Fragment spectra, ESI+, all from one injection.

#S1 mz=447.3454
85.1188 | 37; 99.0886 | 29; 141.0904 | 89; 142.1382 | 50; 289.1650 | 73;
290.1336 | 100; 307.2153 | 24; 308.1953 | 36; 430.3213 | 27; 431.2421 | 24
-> Ion formula probably C28H47O4+. This scan alone may not settle the call. Some main peaks are unassigned, so the spectrum may be mixed. Retention time: 30.8 min.

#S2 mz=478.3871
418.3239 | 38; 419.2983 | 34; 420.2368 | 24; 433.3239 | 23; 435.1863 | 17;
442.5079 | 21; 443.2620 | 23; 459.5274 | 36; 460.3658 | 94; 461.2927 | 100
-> Ion formula probably C29H52NO4+. This scan alone may not settle the call. Retention time: 30.8 min.

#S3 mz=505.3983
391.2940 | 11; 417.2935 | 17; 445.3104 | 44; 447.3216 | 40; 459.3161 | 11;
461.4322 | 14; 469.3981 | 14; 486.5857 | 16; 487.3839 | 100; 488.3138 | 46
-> Ion formula probably C30H53N2O4+. This scan alone may not settle the call. Retention time: 30.9 min.

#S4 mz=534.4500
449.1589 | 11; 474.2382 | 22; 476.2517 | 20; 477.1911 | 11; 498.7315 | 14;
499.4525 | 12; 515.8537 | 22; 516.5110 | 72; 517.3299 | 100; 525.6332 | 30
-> Ion formula probably C33H60NO4+. This scan alone may not settle the call. Some main peaks are unassigned, so the spectrum may be mixed. Retention time: 30.9 min.

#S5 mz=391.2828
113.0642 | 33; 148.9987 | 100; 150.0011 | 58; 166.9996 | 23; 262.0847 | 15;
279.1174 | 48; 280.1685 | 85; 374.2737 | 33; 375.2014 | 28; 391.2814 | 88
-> Ion formula probably C24H39O4+. This scan alone may not settle the call. Some main peaks are unassigned, so the spectrum may be mixed. Retention time: 31.4 min.

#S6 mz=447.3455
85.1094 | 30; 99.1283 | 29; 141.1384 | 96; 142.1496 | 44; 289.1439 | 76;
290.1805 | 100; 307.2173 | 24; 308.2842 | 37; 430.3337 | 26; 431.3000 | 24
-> Ion formula probably C28H47O4+. This scan alone may not settle the call. Some main peaks are unassigned, so the spectrum may be mixed. Retention time: 31.5 min.

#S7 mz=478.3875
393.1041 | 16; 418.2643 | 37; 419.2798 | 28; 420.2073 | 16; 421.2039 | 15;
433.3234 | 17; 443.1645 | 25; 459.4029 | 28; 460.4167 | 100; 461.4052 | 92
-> Ion formula probably C29H52NO4+. This scan alone may not settle the call. Some main peaks are unassigned, so the spectrum may be mixed. Retention time: 31.6 min.

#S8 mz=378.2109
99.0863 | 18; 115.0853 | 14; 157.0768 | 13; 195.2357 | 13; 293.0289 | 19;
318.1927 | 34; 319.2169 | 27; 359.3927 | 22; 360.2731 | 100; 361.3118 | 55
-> Ion formula probably C17H32NO8+. This scan alone may not settle the call. Retention time: 31.8 min.

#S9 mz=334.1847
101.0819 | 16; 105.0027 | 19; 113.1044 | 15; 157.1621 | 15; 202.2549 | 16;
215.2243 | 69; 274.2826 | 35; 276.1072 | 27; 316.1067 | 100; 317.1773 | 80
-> Ion formula probably C15H28NO7+. This scan alone may not settle the call. Retention time: 32.0 min.

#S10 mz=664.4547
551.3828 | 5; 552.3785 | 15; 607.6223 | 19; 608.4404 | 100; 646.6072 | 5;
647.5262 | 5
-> Ion formula probably C42H64O4P+. The selected precursor is its M+1 isotope peak. Retention time: 32.0 min.

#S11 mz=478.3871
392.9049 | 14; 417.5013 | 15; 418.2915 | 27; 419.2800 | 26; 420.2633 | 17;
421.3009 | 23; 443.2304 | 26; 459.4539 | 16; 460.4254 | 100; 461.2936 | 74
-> Ion formula probably C29H52NO4+. This scan alone may not settle the call. Retention time: 32.3 min.

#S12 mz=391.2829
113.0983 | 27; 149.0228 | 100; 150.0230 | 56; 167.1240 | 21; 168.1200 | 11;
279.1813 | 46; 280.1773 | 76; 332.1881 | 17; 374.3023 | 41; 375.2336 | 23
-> C24H39O4+; most likely C24H38O4 as [M+H]+. No structure assigned. Some main peaks are unassigned, so the spectrum may be mixed. Retention time: 32.4 min.

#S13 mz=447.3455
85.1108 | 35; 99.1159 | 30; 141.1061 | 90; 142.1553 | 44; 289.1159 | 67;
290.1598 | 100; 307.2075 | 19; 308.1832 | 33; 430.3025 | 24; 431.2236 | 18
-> Ion formula probably C28H47O4+. Some main peaks are unassigned, so the spectrum may be mixed. Retention time: 32.4 min.

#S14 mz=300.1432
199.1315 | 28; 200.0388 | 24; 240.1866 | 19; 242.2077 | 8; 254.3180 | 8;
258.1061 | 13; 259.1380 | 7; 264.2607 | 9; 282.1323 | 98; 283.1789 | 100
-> Ion formula probably C14H22NO6+. Retention time: 32.5 min.

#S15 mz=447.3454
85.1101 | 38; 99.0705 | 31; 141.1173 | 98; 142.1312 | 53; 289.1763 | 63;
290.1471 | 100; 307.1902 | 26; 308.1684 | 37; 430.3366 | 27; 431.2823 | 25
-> Ion formula probably C28H47O4+. Some main peaks are unassigned, so the spectrum may be mixed. Retention time: 32.8 min.

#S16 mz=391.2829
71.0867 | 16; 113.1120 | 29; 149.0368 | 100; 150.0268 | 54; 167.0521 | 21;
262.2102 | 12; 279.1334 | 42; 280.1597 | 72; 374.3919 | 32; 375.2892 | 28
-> Ion formula probably C24H39O4+. This scan alone may not settle the call. Some main peaks are unassigned, so the spectrum may be mixed. Retention time: 33.0 min.

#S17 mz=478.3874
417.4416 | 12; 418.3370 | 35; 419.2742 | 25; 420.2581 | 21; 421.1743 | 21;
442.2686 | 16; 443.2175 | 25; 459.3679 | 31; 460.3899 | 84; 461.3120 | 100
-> Ion formula probably C29H52NO4+. This scan alone may not settle the call. Some main peaks are unassigned, so the spectrum may be mixed. Retention time: 33.2 min.

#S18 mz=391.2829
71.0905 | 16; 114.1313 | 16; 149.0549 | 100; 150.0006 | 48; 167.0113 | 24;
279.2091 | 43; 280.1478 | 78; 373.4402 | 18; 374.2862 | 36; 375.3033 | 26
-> Ion formula probably C24H39O4+. Some main peaks are unassigned, so the spectrum may be mixed. Retention time: 33.5 min.

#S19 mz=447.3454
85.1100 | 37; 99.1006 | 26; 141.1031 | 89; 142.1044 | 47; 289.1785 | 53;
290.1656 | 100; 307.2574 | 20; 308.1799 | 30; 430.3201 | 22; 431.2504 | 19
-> Ion formula probably C28H47O4+. Some main peaks are unassigned, so the spectrum may be mixed. Retention time: 33.6 min.

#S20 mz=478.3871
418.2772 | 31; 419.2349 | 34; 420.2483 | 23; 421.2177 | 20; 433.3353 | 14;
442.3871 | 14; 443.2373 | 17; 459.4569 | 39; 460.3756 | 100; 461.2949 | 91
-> Ion formula probably C29H52NO4+. Retention time: 33.8 min.

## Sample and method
Mass spectrometer: LTQ Velos ETD
Method: LC-MS/MS lipidomics positive mode
Run type: blank
Data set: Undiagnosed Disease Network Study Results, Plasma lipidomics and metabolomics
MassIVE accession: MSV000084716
